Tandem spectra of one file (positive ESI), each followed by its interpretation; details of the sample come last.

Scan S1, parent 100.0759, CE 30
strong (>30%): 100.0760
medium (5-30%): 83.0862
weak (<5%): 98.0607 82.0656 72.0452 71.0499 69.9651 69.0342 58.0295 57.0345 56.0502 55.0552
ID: Losses from the precursor: H2O to 82.0656, CH5N to 69.0342, C3H6 to 58.0295, CH3NO to 55.0552. Fragments: 69.0342 C4H5O+, 58.0295 C2H4NO+, 55.0552 C4H7+. Ion formula probably C5H10NO+. (p = 0.85). RT 4.6 min.

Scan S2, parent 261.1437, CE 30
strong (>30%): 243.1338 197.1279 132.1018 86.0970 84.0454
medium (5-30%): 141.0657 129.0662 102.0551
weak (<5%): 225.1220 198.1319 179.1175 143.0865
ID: Losses from the precursor: H2O to 243.1338, CH2O2 + H2O to 197.1279, C5H7NO3 to 132.1018. Fragments: 243.1338 C11H19N2O4+, 132.1018 C6H14NO2+. Ion C11H21N2O5+, likely [M+H]+ of C11H20N2O5; structure open. Class: Carboxylic acids and derivatives. (p = 0.97). RT 4.6 min.
Candidates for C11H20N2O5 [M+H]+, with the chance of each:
- Glu-Leu, CC(C)CC(NC(=O)C(N)CCC(=O)O)C(=O)O 50%
- glutamylisoleucine, CCC(C)C(NC(=O)C(N)CCC(=O)O)C(=O)O 4%
- not listed 46%

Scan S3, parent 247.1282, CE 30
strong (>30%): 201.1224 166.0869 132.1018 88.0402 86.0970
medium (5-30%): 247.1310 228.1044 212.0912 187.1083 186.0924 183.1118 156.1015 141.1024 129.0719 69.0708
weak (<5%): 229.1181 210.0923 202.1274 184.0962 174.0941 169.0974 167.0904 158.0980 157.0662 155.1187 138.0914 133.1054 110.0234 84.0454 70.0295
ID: Losses from the precursor: H2O + NH3 to 212.0912, C2H4O2 to 187.1083. Fragments: 187.1083 C8H15N2O3+, 166.0869 C9H12NO2+, 141.1024 C7H13N2O+, 132.1018 C6H14NO2+, 88.0402 C3H6NO2+, 86.0970 C5H12N+. Tentatively aspartylleucine, CC(C)CC(NC(=O)C(N)CC(=O)O)C(=O)O or a related isomer (C10H18N2O5, [M+H]+). Class: Carboxylic acids and derivatives. (p = 0.64). RT 4.6 min.
Candidates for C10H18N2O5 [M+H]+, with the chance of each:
- aspartylleucine, CC(C)CC(NC(=O)C(N)CC(=O)O)C(=O)O 64%
- Asp-Ile, CCC(C)C(NC(=O)C(N)CC(=O)O)C(=O)O 8%
- not listed 28%

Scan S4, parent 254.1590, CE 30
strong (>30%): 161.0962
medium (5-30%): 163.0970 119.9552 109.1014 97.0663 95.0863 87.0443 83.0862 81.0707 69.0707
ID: Losses from the precursor: C3H9NO2 to 163.0970. Ion formula probably C10H24NO6+. This spectrum alone may not be enough to confirm it. (p = 0.76). RT 4.6 min.

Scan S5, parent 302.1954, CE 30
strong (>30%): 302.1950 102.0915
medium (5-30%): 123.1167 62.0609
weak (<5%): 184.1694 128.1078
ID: Ranked ion formulas (unconfirmed): C15H28NO5+ (72% of fragment height). If C15H28NO5+: peaks explained: 123.1167 C9H15+, 102.0915 C5H12NO+, 62.0609 C2H8NO+. RT 4.6 min.

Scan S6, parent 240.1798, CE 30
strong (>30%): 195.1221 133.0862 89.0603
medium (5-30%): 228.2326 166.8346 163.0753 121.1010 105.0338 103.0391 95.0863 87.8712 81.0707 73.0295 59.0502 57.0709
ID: Losses from the precursor: C2H7N to 195.1221. Tentatively 3,6,9,12-Tetraoxatetradecan-1-ol, CCOCCOCCOCCOCCO (C10H22O5, [M+NH4]+). A better scan would help confirm this. (p = 0.68). RT 4.6 min.
Candidates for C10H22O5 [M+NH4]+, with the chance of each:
- 3,6,9,12-Tetraoxatetradecan-1-ol, CCOCCOCCOCCOCCO 68%
- not listed 32%

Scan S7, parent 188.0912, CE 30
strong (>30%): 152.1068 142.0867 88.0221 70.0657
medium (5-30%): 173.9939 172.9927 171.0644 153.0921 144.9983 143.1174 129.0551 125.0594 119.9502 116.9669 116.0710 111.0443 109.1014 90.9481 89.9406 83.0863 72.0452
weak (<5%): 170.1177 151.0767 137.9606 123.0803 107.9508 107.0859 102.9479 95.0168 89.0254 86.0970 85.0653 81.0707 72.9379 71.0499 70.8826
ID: Losses from the precursor: CH2O2 to 142.0867. Fragments: 142.0867 C7H12NO2+, 70.0657 C4H8N+. Ion C8H14NO4+, likely [M+H]+ of C8H13NO4; structure open. RT 4.6 min.

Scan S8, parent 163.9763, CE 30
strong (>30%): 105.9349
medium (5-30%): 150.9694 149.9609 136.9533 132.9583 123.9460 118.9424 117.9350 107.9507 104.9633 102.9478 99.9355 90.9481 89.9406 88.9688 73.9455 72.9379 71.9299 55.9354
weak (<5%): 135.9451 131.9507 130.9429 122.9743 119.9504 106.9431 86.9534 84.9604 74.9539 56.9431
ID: Likely inorganic or metal-containing ion. (p = 0.80). RT 4.6 min.

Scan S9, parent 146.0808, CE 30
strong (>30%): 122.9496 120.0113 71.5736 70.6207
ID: Ion formula C6H12NO3+; adduct and structure open. A better scan would help confirm this. Much of the strong signal is not assigned to this ion. RT 4.6 min.

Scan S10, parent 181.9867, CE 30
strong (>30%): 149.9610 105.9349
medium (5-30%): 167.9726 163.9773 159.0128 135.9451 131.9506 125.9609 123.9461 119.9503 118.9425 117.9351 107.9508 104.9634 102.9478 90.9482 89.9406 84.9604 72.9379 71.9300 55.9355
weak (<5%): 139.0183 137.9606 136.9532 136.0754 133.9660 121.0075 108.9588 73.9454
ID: Likely inorganic or metal-containing ion. (p = 0.80). RT 4.6 min.

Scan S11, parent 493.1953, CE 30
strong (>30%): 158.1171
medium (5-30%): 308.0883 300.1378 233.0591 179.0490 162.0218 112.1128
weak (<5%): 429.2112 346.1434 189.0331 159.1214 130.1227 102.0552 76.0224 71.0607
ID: Peaks explained: 300.1378 C13H22N3O3S+, 112.1128 C7H14N+. Ion formula probably C19H33N4O9S+. (p = 0.68). RT 4.7 min.

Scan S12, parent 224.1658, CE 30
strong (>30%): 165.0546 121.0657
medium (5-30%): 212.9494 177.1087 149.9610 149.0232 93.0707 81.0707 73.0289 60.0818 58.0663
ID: Low-mass fragments fit 121.0657 C8H9O+, 93.0707 C7H9+, 81.0707 C6H9+, 73.0289 C3H5O2+. RT 4.7 min.

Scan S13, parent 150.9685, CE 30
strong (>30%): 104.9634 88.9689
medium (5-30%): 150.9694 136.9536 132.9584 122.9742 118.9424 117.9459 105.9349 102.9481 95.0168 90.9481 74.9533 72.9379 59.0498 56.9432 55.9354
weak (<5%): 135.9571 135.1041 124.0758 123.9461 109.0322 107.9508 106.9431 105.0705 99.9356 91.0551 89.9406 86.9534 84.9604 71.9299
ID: Likely inorganic or metal-containing ion. (p = 0.80). RT 4.7 min.

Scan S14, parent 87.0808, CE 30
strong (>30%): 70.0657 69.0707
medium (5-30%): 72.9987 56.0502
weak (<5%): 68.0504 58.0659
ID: Losses from the precursor: H2O to 69.0707. Low-mass fragments fit 69.0707 C5H9+, 56.0502 C3H6N+. RT 4.7 min.

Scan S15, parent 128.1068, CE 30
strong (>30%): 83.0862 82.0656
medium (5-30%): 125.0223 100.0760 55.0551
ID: Losses from the precursor: C2H4 to 100.0760, CH3NO to 83.0862, C2H6O to 82.0656. Main product ions: 83.0862 C6H11+, 82.0656 C5H8N+. Ion C7H14NO+, likely [M+H]+ of C7H13NO; structure open. (p = 0.80). RT 4.7 min.
Candidates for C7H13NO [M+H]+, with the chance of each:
- N-Cyclohexylformamide, O=CNC1CCCCC1 41%
- Cyclohexanecarboxamide, NC(=O)C1CCCCC1 10%
- not listed 49%

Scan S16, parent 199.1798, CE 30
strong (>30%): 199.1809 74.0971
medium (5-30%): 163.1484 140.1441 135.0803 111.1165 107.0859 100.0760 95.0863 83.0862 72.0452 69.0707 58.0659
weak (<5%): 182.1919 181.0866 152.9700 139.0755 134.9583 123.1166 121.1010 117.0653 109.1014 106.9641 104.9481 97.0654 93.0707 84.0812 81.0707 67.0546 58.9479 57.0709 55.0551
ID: Fragment formulas: 140.1441 C9H18N+, 100.0760 C5H10NO+, 74.0971 C4H12N+. Ion formula probably C11H23N2O+. (p = 0.82). RT 4.7 min.

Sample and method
Source: Homo sapiens
Acquired on: Agilent 6545 QTOF
Extract: 80% methanol
Material: breast cancer cells
Genotype: control (empty vector)
Strain: MDA-MB-231
Sample: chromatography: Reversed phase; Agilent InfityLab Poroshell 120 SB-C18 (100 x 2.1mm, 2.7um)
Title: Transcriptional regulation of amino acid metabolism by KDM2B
